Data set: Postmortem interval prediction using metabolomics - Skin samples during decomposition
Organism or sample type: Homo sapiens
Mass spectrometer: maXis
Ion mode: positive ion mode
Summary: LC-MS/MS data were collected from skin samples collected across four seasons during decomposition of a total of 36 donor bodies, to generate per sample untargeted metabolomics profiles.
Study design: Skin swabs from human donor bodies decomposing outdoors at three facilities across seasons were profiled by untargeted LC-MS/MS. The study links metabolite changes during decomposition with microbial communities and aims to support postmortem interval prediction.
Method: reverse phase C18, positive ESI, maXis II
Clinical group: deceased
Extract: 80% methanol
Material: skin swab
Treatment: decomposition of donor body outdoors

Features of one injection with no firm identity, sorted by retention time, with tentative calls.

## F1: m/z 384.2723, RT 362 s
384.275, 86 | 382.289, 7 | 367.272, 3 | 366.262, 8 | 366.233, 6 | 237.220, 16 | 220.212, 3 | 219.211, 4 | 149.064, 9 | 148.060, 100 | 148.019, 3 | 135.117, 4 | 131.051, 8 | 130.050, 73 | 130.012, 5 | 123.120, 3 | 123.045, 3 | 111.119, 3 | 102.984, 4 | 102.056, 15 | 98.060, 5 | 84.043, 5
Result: Fragments: 237.220 C16H29O+, 148.060 C5H10NO4+, 130.050 C5H8NO3+, 102.056 C4H8NO2+. A weak lead: FA 16:1 amide of glutamic acid, C21H37NO5, [M+H]+. Estimated probability 0.58.

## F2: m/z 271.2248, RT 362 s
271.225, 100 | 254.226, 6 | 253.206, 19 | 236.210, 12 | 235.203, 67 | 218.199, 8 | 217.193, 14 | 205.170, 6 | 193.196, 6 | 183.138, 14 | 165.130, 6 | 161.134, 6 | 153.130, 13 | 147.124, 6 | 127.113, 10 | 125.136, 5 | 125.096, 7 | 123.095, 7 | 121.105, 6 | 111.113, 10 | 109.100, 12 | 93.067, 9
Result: The ion is C16H31O3+. This scan alone may not settle the call.

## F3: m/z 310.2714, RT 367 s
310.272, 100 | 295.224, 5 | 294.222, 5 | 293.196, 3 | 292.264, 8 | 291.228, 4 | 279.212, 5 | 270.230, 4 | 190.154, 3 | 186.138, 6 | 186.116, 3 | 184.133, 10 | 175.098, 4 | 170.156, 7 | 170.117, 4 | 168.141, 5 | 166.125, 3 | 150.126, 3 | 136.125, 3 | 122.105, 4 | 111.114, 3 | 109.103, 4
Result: Best ion formula, uncertain: C19H36NO2+.

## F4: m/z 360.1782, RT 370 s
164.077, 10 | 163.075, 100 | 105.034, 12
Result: Tentatively Di(propylene glycol) dibenzoate, CC(COCC(C)OC(=O)c1ccccc1)OC(=O)c1ccccc1 (C20H22O5, [M+NH4]+). Likely class: Benzene and substituted derivatives. Estimated probability 0.63.
Possible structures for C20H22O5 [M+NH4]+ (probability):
- Di(propylene glycol) dibenzoate, CC(COCC(C)OC(=O)c1ccccc1)OC(=O)c1ccccc1 63%
- 2-(2-benzoyloxypropoxy)propyl benzoate, CC(COC(=O)c1ccccc1)OCC(C)OC(=O)c1ccccc1 14%
- 2-(1-benzoyloxypropan-2-yloxy)propyl benzoate, CC(COC(=O)c1ccccc1)OC(C)COC(=O)c1ccccc1 6%
- 3-(3-benzoyloxypropoxy)propyl benzoate, O=C(OCCCOCCCOC(=O)c1ccccc1)c1ccccc1 4%
- something else 13%

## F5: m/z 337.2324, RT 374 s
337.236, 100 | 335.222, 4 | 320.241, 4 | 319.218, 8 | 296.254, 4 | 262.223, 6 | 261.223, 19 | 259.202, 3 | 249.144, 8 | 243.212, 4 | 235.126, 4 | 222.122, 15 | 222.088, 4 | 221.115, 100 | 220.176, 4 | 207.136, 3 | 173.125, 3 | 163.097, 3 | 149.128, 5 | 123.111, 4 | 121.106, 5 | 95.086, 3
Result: Best ion formula, uncertain: C20H33O4+. This scan alone may not settle the call.

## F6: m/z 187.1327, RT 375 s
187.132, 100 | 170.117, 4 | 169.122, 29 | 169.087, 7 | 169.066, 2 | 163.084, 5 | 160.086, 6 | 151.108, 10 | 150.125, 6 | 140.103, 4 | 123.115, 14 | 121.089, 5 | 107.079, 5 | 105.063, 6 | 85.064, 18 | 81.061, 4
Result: Main product ions: 169.122 C10H17O2+, 85.064 C5H9O+. Ion C10H19O3+, likely [M+H]+ of C10H18O3; structure open.

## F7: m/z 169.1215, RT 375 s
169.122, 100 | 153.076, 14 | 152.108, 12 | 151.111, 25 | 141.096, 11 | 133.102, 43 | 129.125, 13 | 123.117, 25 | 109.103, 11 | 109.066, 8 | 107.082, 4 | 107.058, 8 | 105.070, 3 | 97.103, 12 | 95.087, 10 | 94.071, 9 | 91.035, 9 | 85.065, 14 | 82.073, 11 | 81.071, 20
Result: Main product ions: 151.111 C10H15O+, 133.102 C10H13+. Ion C10H17O2+, likely [M+H]+ of C10H16O2; structure open. Estimated probability 0.75.
Possible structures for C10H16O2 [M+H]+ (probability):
- jasmolactone, CC=CCCC1CCCC(=O)O1 17%
- 3-oxaspiro[5.5]undecan-4-one, O=C1CC2(CCCCC2)CCO1 8%
- 3,5-dimethyl-3a,4,5,6,7,7a-hexahydro-3H-1-benzofuran-2-one, CC1CCC2OC(=O)C(C)C2C1 7%
- something else 68%

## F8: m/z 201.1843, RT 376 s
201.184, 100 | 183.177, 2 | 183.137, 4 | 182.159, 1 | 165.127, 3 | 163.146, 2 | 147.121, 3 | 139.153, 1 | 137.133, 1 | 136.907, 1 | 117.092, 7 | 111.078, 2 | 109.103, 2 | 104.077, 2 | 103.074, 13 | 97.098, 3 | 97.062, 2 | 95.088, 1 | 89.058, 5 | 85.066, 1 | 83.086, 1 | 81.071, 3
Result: Peaks explained: 117.092 C6H13O2+, 109.103 C8H13+, 103.074 C5H11O2+, 81.071 C6H9+. Ion C12H25O2+, likely [M+H]+ of C12H24O2; structure open.

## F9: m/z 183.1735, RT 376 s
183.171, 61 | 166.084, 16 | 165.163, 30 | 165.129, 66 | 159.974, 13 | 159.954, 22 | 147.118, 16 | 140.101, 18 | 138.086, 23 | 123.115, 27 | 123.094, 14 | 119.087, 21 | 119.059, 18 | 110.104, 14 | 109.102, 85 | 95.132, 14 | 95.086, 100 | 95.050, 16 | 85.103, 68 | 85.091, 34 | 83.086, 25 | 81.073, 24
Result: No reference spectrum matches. No confident formula. Precursor loses H2O to 165.163. Low-mass fragments fit 109.102 C8H13+, 83.086 C6H11+.

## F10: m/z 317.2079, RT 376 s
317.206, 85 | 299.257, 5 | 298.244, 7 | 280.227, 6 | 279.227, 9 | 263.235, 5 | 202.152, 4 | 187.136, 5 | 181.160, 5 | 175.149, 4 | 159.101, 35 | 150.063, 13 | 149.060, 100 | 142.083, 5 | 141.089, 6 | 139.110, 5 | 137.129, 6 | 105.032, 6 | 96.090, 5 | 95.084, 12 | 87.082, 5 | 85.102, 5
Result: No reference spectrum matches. Ranked ion formulas (unconfirmed): C20H29O3+ (score 0.19, explains 55%).

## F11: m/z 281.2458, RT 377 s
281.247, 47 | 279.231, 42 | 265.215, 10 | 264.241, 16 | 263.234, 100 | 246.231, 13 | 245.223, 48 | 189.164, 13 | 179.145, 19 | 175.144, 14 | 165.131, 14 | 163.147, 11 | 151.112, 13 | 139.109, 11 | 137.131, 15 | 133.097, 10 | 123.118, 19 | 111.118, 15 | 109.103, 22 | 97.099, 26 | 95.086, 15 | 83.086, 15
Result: Fragments: 263.234 C18H31O+, 123.118 C9H15+. The ion is C18H33O2+.

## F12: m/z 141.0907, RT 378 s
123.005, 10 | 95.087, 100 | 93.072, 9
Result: Ion C8H13O2+, likely [M+H]+ of C8H12O2; structure open. Estimated probability 0.72.

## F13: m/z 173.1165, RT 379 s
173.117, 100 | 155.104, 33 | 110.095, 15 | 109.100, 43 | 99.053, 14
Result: Ion C9H17O3+, likely [M+H]+ of C9H16O3; structure open.

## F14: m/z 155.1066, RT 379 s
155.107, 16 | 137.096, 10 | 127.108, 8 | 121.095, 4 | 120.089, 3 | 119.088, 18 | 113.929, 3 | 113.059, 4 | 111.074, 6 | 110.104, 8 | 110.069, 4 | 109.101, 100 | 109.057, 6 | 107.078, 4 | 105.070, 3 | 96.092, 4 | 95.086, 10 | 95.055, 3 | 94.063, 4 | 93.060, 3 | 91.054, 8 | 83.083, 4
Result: Ion C9H15O2+, likely [M+H]+ of C9H14O2; structure open. This scan alone may not settle the call. Estimated probability 0.74.

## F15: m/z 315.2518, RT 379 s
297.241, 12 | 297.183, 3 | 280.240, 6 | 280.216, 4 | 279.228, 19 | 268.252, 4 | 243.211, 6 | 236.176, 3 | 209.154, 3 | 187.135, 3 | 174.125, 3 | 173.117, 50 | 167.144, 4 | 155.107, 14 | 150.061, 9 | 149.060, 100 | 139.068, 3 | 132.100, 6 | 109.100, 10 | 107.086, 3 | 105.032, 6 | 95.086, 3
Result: Peaks explained: 173.117 C9H17O3+, 155.107 C9H15O2+. Ion C18H35O4+, likely [M+H]+ of C18H34O4; structure open.

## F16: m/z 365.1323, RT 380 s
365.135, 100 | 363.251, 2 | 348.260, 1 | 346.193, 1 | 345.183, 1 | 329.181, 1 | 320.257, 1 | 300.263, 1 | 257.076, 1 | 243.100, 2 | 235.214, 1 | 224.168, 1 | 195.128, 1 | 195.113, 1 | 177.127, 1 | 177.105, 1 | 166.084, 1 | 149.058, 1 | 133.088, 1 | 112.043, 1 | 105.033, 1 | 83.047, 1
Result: Best ion formula, uncertain: C20H22NaO5+. Another ion of the same compound would help confirm this.

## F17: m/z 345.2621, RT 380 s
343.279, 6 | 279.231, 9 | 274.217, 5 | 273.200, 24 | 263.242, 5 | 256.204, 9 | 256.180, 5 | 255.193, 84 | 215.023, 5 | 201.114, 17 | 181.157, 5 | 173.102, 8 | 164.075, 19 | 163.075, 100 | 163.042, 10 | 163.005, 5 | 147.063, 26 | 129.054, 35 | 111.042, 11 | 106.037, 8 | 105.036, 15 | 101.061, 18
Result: Assigned ions: 255.193 C15H27O3+, 163.075 C10H11O2+, 129.054 C6H9O3+, 101.061 C5H9O2+. [M+H]+ of C19H36O5; a weak lead is 1-O-decyl 6-O-(2-methoxyethyl) hexanedioate, CCCCCCCCCCOC(=O)CCCCC(=O)OCCOC or something close to it. Likely class: Fatty Acyls. Estimated probability 0.50.

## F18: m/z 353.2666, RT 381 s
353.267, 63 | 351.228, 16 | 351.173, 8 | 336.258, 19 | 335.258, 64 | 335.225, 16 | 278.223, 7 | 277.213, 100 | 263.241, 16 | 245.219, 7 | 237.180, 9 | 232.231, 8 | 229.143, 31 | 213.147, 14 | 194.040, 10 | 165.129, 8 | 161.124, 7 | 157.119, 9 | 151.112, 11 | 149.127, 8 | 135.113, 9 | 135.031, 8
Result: Best ion formula, uncertain: C21H37O4+. This scan alone may not settle the call.

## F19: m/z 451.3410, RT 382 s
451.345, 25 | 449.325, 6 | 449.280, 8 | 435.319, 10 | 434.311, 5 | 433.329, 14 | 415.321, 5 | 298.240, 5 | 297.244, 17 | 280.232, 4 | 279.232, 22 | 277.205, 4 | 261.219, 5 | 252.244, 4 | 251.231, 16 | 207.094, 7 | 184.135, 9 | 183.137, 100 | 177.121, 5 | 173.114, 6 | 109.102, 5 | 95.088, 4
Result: Best ion formula, uncertain: C27H47O5+. This scan alone may not settle the call. Estimated probability 0.72.

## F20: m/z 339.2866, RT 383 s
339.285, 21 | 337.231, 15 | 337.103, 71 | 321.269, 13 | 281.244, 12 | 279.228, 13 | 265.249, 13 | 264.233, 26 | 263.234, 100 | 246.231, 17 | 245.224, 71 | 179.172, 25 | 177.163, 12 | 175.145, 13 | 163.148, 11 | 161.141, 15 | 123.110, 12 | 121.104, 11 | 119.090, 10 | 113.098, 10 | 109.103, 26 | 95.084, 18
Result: Best ion formula, uncertain: C21H39O3+. This scan alone may not settle the call. Some main peaks are unassigned, so the spectrum may be mixed.

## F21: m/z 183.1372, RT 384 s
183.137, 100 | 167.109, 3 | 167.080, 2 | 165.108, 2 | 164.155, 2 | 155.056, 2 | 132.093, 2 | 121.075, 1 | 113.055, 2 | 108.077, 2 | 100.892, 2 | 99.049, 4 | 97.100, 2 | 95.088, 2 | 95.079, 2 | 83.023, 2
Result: Best ion formula, uncertain: C11H19O2+. This scan alone may not settle the call.

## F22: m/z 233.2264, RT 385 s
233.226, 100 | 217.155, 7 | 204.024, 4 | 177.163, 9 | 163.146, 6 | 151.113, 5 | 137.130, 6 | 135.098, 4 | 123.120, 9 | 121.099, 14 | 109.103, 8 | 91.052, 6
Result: Main product ions: 177.163 C13H21+, 109.103 C8H13+. Best ion formula, uncertain: C17H29+.
